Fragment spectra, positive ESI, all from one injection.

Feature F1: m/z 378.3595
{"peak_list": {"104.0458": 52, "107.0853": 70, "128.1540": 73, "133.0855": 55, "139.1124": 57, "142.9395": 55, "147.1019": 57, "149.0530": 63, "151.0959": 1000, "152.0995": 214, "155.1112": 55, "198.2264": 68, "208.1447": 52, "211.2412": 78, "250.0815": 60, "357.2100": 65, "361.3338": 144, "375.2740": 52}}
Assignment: C21H48NO4+; most likely C21H44O4 as [M+NH4]+. No structure assigned. A better scan would help confirm this. Estimated probability 0.89. Retention 461 s.
Assigned peaks: 151.0959: C6H15O4+; 147.1019: C7H15O3+; 139.1124: C9H15O+; 107.0853: C8H11+
Possible structures for C21H44O4 [M+NH4]+ (probability): 19% 2-[2-(2-pentadecoxyethoxy)ethoxy]ethanol, CCCCCCCCCCCCCCCOCCOCCOCCO; 3% CC(C)CCCCCCCCCCCCOCCOCCOCCO (in silico); 78% other

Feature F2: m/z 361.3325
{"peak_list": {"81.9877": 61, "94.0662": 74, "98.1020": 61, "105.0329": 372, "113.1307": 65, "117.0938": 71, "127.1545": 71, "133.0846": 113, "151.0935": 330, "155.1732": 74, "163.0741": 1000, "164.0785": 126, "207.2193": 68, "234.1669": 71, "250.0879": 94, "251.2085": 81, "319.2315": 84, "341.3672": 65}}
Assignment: Ion formula probably C21H45O4+. Another ion of the same compound would help confirm this. Retention 462 s.

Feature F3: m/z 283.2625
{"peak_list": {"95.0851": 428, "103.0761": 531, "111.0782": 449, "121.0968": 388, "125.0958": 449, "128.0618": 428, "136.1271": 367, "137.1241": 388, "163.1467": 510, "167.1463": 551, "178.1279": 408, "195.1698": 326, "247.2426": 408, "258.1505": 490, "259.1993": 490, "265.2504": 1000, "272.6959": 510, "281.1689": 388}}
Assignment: C18H35O2+; most likely C18H34O2 as [M+H]+. No structure assigned. Retention 463 s.

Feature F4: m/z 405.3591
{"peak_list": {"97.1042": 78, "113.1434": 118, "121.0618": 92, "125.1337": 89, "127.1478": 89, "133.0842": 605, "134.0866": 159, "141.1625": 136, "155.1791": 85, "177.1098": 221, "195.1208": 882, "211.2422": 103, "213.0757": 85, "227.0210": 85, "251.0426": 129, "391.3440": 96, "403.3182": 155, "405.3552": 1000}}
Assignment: C23H49O5+; most likely C23H48O5 as [M+H]+. No structure assigned. Estimated probability 0.71. Retention 463 s.
Assigned peaks: 405.3552: C23H49O5+ precursor; 391.3440: C22H47O5+ (loss of CH2); 211.2422: C15H31+; 195.1208: C8H19O5+; 155.1791: C11H23+; 141.1625: C10H21+; 127.1478: C9H19+
Possible structures for C23H48O5 [M+H]+ (probability): 29% 2-[2-[2-(2-pentadecoxyethoxy)ethoxy]ethoxy]ethanol, CCCCCCCCCCCCCCCOCCOCCOCCOCCO; 3% 2-[2-[2-(2-pentadecan-8-yloxyethoxy)ethoxy]ethoxy]ethanol, CCCCCCCC(CCCCCCC)OCCOCCOCCOCCO; 68% other

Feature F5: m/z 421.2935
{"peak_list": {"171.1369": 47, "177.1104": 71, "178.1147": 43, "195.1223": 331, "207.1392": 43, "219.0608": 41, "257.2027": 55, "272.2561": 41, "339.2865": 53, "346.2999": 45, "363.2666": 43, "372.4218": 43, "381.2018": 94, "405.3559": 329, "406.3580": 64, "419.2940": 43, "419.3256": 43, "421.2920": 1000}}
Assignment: Ion formula C23H42NaO5+; adduct and structure open. Another ion of the same compound would help confirm this. Retention 464 s.

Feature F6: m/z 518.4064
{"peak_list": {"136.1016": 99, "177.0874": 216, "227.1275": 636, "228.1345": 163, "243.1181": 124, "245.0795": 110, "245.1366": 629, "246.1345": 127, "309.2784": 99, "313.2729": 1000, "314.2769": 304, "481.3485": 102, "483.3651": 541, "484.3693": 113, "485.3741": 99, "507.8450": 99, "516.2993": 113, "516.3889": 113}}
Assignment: Ion formula probably C28H56NO7+. Retention 465 s.
Assigned peaks: 483.3651: C28H51O6+ (loss of H2O + NH3); 313.2729: C19H37O3+; 309.2784: C20H37O2+; 246.1345: C11H20NO5+; 245.1366: C12H21O5+; 227.1275: C12H19O4+

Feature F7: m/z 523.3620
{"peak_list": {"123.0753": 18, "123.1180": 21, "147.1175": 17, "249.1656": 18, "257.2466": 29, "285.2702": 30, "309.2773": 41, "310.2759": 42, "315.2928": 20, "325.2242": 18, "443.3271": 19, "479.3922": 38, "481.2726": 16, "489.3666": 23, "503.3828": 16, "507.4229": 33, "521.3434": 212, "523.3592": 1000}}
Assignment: Ion formula C28H52NaO7+; adduct and structure open. Another ion of the same compound would help confirm this. Retention 466 s.

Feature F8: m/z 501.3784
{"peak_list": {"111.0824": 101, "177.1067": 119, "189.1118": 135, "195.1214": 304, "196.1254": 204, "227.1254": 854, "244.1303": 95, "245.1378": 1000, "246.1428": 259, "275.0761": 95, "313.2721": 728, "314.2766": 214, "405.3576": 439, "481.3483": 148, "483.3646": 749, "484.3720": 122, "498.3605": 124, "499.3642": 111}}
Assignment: Ion formula probably C28H53O7+. Retention 467 s.
Assigned peaks: 483.3646: C28H51O6+ (loss of H2O); 405.3576: C23H49O5+ (loss of C5H4O2); 313.2721: C19H37O3+; 245.1378: C12H21O5+; 227.1254: C12H19O4+; 195.1214: C8H19O5+; 189.1118: C9H17O4+

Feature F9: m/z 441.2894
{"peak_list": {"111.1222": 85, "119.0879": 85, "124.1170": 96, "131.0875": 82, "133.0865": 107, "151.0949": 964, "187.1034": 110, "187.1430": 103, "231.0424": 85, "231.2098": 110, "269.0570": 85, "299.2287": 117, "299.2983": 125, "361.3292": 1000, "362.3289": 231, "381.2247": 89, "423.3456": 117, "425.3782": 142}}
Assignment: [M+H]+ of C21H44O7S; a weak lead is 2-[2-(2-pentadecoxyethoxy)ethoxy]ethyl hydrogen sulfate, CCCCCCCCCCCCCCCOCCOCCOCCOS(=O)(=O)O or something close to it. Likely class: Organic sulfuric acids and derivatives. A better scan would help confirm this. Estimated probability 0.57. Retention 469 s.
Assigned peaks: 381.2247: C18H37O6S+ (loss of C3H8O); 361.3292: C21H45O4+ (loss of SO3); 231.2098: C17H27+; 151.0949: C6H15O4+; 133.0865: C6H13O3+; 131.0875: C7H15S+; 119.0879: C6H15S+
Possible structures for C21H44O7S [M+H]+ (probability): 57% 2-[2-(2-pentadecoxyethoxy)ethoxy]ethyl hydrogen sulfate, CCCCCCCCCCCCCCCOCCOCCOCCOS(=O)(=O)O; 43% other

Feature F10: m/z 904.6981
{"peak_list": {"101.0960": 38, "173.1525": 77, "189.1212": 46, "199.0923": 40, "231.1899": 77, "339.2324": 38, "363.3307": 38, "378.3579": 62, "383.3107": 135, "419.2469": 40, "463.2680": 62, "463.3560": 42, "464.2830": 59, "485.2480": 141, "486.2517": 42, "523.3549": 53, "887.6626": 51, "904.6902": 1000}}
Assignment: Ion formula probably C46H98NO15+. Another ion of the same compound would help confirm this. Estimated probability 0.66. Retention 469 s.
Assigned peaks: 904.6902: C46H98NO15+ precursor; 887.6626: C46H95O15+ (loss of NH3); 464.2830: C22H42NO9+; 463.2680: C26H39O7+; 383.3107: C23H43O4+; 173.1525: C10H21O2+; 101.0960: C6H13O+

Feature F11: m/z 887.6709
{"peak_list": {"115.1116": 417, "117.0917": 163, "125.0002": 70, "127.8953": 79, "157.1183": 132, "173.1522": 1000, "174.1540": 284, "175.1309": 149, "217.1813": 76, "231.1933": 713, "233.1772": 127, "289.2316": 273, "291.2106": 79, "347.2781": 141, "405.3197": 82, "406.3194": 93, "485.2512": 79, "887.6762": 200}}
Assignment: Ion formula probably C46H95O15+. Likely class: Organooxygen compounds. Estimated probability 0.64. Retention 471 s.
Assigned peaks: 405.3197: C22H45O6+; 347.2781: C19H39O5+; 291.2106: C22H27+; 231.1933: C13H27O3+; 175.1309: C9H19O3+; 173.1522: C10H21O2+; 117.0917: C6H13O2+; 115.1116: C7H15O+
Possible structures for C46H94O15 [M+H]+ (probability): 37% CCCCOCC(C)OCC(C)OCC(C)OCC(C)OCC(C)OCC(C)OCC(C)OCC(C)OCC(C)OCC(C)OCC(C)OCC(C)OCC(C)OCC(C)O; 14% CCCCOC(C)COC(C)COC(C)COC(C)COC(C)COC(C)COC(C)COC(C)COC(C)COC(C)COC(C)COC(C)COC(C)COC(C)CO; 49% other

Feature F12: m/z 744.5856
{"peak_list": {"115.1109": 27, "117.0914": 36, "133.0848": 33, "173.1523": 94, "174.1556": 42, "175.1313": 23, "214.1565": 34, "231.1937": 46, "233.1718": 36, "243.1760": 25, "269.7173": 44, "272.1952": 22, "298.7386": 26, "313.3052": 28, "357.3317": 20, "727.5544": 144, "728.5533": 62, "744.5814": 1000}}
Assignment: Ion formula probably C38H82NO12+. Likely class: Organooxygen compounds. A better scan would help confirm this. Estimated probability 0.88. Retention 473 s.
Assigned peaks: 744.5814: C38H82NO12+ precursor; 728.5533: C37H78NO12+ (loss of CH4); 727.5544: C38H79O12+ (loss of NH3); 357.3317: C22H45O3+; 313.3052: C20H41O2+; 233.1718: C12H25O4+; 231.1937: C13H27O3+; 214.1565: C15H20N+; 175.1313: C9H19O3+; 173.1523: C10H21O2+; 133.0848: C6H13O3+; 117.0914: C6H13O2+; 115.1109: C7H15O+

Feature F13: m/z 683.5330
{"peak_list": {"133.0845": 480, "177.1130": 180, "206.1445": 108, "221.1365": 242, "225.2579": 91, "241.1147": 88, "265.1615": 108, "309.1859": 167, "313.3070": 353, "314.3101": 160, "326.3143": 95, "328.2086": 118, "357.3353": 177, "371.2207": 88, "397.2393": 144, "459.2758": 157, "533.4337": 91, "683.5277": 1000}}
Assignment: [M+H]+ of C36H74O11; a weak lead is CCCCCCCCCCCCCCCCOCCOCCOCCOCCOCCOCCOCCOCCOCCOCCO or something close to it. Estimated probability 0.53. Retention 473 s.
Assigned peaks: 683.5277: C36H75O11+ precursor; 533.4337: C30H61O7+; 459.2758: C20H43O11+; 397.2393: C18H37O9+; 357.3353: C22H45O3+; 313.3070: C20H41O2+; 265.1615: C12H25O6+; 225.2579: C16H33+; 221.1365: C10H21O5+; 177.1130: C8H17O4+; 133.0845: C6H13O3+
Possible structures for C36H74O11 [M+H]+ (probability): 53% CCCCCCCCCCCCCCCCOCCOCCOCCOCCOCCOCCOCCOCCOCCOCCO; 47% other

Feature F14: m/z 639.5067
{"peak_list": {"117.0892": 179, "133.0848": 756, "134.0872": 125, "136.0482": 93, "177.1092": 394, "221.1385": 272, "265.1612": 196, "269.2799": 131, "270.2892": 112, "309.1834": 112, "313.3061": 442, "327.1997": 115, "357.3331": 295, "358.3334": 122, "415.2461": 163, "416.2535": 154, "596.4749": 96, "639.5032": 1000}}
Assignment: C34H71O10+; most likely C34H70O10 as [M+H]+. No structure assigned. Likely class: Organooxygen compounds. A better scan would help confirm this. Estimated probability 0.79. Retention 474 s.
Assigned peaks: 357.3331: C22H45O3+; 327.1997: C14H31O8+; 313.3061: C20H41O2+; 269.2799: C18H37O+; 265.1612: C12H25O6+; 117.0892: C6H13O2+
Possible structures for C34H70O10 [M+H]+ (probability): 32% CCCCCCCCCCCCCCCCOCCOCCOCCOCCOCCOCCOCCOCCOCCO; 68% other

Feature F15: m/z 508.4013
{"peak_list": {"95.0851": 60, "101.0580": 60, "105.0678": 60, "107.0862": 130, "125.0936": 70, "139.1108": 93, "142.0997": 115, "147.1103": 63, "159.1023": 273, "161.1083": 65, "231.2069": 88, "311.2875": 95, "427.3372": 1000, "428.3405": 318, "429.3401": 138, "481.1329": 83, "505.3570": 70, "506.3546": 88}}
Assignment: Ion formula probably C30H54NO5+. Estimated probability 0.69. Retention 475 s.
Assigned peaks: 427.3372: C25H47O5+ (loss of C5H7N); 231.2069: C17H27+; 159.1023: C8H15O3+; 139.1108: C9H15O+; 125.0936: C8H13O+; 107.0862: C8H11+; 105.0678: C8H9+; 101.0580: C5H9O2+; 95.0851: C7H11+

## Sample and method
Sample origin: Homo sapiens
Acquired on: maXis
Study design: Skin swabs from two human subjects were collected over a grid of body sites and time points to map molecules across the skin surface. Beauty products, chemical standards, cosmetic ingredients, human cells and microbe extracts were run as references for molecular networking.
Sample metadata: material: skin swab
Project: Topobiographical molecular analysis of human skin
